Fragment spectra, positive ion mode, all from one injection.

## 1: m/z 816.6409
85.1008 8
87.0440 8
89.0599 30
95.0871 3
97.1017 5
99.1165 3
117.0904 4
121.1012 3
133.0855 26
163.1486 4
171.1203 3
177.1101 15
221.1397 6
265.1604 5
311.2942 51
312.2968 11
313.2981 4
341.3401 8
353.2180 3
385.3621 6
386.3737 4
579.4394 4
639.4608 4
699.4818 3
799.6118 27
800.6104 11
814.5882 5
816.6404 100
Best ion formula, uncertain: C42H90NO13+. Confidence 0.75. Retention time: 7.2 min.
Peaks: 85.1008 = C6H13+; 87.0440 = C4H7O2+; 89.0599 = C4H9O2+; 97.1017 = C7H13+; 99.1165 = C7H15+; 117.0904 = C6H13O2+; 121.1012 = C9H13+; 133.0855 = C6H13O3+; 163.1486 = C12H19+; 311.2942 = C20H39O2+; 341.3401 = C22H45O2+; 353.2180 = C16H33O8+; 799.6118 = C42H87O13+ (loss of NH3); 800.6104 = C41H86NO13+ (loss of CH4); 816.6404 = C42H90NO13+ precursor

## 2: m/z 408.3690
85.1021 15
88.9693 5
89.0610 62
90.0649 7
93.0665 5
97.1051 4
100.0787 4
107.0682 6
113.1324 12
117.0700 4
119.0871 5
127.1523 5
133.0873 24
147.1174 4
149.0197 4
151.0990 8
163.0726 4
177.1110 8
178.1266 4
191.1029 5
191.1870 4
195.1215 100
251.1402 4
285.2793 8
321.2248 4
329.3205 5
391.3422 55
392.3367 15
Best ion formula, uncertain: C22H50NO5+. This ion alone may not settle the call. Retention time: 6.1 min.

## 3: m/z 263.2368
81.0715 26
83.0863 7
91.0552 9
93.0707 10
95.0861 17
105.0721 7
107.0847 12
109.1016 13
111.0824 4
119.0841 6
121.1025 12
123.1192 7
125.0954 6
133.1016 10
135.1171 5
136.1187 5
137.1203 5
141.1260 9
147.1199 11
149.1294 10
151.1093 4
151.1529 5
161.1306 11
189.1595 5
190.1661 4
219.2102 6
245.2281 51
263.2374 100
The ion is C18H31O+. This scan alone may not settle the call. Retention time: 5.5 min.

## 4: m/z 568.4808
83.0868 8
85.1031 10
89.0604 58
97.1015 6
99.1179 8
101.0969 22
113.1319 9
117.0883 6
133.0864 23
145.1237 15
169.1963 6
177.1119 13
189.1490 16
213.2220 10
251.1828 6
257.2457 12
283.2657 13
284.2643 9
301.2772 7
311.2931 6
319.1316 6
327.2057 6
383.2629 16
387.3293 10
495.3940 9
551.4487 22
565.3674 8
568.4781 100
Best ion formula, uncertain: C30H66NO8+. This spectrum alone may not be enough to confirm it. Confidence 0.58. Retention time: 6.7 min.
Peaks: 97.1015 = C7H13+; 99.1179 = C7H15+; 101.0969 = C6H13O+; 113.1319 = C8H17+; 189.1490 = C10H21O3+; 213.2220 = C14H29O+; 301.2772 = C21H35N+•; 383.2629 = C18H39O8+ (loss of C12H27N); 568.4781 = C30H66NO8+ precursor
Structure candidates for C30H62O8 [M+NH4]+, most likely first: 26% CCCCCCCCCCCCCCCCOCCOCCOCCOCCOCCOCCOCCO; 74% none of these

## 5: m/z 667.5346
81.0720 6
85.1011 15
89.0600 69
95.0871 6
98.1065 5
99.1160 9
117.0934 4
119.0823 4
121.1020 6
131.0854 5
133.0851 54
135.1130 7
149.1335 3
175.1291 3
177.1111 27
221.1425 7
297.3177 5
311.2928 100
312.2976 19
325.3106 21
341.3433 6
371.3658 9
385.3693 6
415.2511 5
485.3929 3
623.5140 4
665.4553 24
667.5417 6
C36H75O10+; most likely C36H74O10 as [M+H]+. No structure assigned. Retention time: 7.3 min.

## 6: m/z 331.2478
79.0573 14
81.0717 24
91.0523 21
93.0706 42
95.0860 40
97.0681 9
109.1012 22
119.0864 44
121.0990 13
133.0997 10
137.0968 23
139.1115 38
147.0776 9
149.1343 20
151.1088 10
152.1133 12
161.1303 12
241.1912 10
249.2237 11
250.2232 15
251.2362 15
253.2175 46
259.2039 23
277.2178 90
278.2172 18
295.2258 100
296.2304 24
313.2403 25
The ion is C18H35O5+. Retention time: 3.2 min.

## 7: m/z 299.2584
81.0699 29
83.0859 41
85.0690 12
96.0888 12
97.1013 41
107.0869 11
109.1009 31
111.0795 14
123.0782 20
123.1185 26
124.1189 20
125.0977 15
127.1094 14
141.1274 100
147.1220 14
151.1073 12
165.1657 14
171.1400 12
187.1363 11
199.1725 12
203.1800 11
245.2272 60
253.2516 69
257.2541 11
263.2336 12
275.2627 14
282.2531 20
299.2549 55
Mass differences fit 3 H2O to 245.2272. Fragments with one fitting formula: 141.1274 C9H17O+, 109.1009 C8H13+, 97.1013 C7H13+, 83.0859 C6H11+, 81.0699 C6H9+. Retention time: 6.8 min.

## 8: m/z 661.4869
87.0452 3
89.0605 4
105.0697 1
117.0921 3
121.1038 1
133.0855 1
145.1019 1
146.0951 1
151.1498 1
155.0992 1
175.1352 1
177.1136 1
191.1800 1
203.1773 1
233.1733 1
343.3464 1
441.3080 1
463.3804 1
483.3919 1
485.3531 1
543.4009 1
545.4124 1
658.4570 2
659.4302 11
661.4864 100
Fragments with one fitting formula: 145.1019 C11H13+, 105.0697 C8H9+, 89.0605 C4H9O2+. Retention time: 6.7 min.

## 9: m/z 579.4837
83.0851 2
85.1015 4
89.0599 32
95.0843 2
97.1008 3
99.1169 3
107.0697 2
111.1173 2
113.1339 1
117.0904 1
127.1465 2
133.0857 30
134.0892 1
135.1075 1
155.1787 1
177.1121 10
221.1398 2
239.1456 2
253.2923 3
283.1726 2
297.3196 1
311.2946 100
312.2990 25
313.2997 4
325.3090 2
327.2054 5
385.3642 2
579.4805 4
C32H67O8+; most likely C32H66O8 as [M+H]+. No structure assigned. Likely class: Organooxygen compounds. Confidence 0.84. Retention time: 7.4 min.
Peaks: 85.1015 = C6H13+; 311.2946 = C20H39O2+; 579.4805 = C32H67O8+ precursor
Structure candidates for C32H66O8 [M+H]+, most likely first: 35% CCCCCCCCCCCCCCCCCCOCCOCCOCCOCCOCCOCCOCCO; 5% CCCCCCCCCCCCCCCCOCCOCCOCCOCCOCCOCCOCCOCC; 60% none of these

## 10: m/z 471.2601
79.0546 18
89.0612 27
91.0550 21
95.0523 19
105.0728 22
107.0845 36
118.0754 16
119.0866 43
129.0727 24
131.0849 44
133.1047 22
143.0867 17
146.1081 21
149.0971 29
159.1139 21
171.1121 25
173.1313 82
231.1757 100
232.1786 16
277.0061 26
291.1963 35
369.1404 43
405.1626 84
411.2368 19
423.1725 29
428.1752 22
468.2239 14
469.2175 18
Best ion formula, uncertain: C24H39O9+. This scan alone may not settle the call. Retention time: 3.8 min.

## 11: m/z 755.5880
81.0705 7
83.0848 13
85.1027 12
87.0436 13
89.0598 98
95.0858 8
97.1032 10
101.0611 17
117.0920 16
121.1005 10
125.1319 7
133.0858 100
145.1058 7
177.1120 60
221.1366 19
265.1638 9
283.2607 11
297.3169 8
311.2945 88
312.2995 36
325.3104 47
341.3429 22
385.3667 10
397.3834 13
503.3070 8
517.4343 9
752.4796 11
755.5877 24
C40H83O12+; most likely C40H82O12 as [M+H]+. No structure assigned. Confidence 0.76. Retention time: 7.2 min.
Peaks: 81.0705 = C6H9+; 83.0848 = C6H11+; 87.0436 = C4H7O2+; 89.0598 = C4H9O2+; 95.0858 = C7H11+; 117.0920 = C6H13O2+; 121.1005 = C9H13+; 125.1319 = C9H17+; 133.0858 = C6H13O3+; 177.1120 = C8H17O4+; 265.1638 = C12H25O6+; 311.2945 = C20H39O2+; 325.3104 = C21H41O2+; 341.3429 = C22H45O2+; 385.3667 = C24H49O3+; 397.3834 = C29H49+; 503.3070 = C22H47O12+; 755.5877 = C40H83O12+ precursor
Structure candidates for C40H82O12 [M+H]+, most likely first: 32% CCCCCCCCCCCCCCCCCCOCCOCCOCCOCCOCCOCCOCCOCCOCCOCCOCCO; 68% none of these

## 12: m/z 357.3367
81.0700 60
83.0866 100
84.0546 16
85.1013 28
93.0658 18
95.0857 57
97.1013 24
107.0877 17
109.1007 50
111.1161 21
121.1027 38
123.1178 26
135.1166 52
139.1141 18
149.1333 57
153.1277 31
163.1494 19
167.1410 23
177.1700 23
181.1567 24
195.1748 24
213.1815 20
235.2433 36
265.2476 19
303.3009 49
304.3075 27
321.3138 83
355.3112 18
Best ion formula, uncertain: C22H45O3+. Retention time: 6.6 min.

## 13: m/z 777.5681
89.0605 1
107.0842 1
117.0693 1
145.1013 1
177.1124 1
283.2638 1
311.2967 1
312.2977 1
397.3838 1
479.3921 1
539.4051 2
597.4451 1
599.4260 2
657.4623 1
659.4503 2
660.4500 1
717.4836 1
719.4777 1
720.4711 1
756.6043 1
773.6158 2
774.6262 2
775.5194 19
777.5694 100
Best ion formula, uncertain: C40H82NaO12+. This ion alone may not settle the call. Retention time: 7.2 min.

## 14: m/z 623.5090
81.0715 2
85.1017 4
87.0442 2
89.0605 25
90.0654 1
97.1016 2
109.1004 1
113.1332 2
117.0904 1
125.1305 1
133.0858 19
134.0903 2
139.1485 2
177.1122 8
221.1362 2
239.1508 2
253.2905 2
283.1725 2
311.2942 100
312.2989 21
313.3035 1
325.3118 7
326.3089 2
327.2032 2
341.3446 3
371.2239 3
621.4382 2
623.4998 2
[M+H]+ of C34H70O9; a weak lead is CCCCCCCCCCCCCCCCCCOCCOCCOCCOCCOCCOCCOCCOCCO or something close to it. Likely class: Organooxygen compounds. Confidence 0.51. Retention time: 7.4 min.
Peaks: 85.1017 = C6H13+; 311.2942 = C20H39O2+
Structure candidates for C34H70O9 [M+H]+, most likely first: 35% CCCCCCCCCCCCCCCCCCOCCOCCOCCOCCOCCOCCOCCOCCO; 65% none of these

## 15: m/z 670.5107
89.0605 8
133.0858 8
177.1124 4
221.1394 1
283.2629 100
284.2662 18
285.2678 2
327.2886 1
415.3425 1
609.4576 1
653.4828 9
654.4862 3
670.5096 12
Likely CCCCCCCCCCCCCCCC(=O)OCCOCCOCCOCCOCCOCCOCCOCCOCCO or a close isomer (C34H68O11, [M+NH4]+). Confidence 0.71. Retention time: 6.3 min.
Peaks: 89.0605 = C4H9O2+; 133.0858 = C6H13O3+; 177.1124 = C8H17O4+; 283.2629 = C18H35O2+; 653.4828 = C34H69O11+ (loss of NH3); 670.5096 = C34H72NO11+ precursor
Structure candidates for C34H68O11 [M+NH4]+, most likely first: 71% CCCCCCCCCCCCCCCC(=O)OCCOCCOCCOCCOCCOCCOCCOCCOCCO; 29% none of these

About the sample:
Organism or sample type: Homo sapiens
Instrument: maXis
Material: feces (swab extract)
Method: RP C18 LC-MS/MS positive, maXis qTOF
Extract: 90% ethanol
Project: AMG 500 antibiotics 09222016
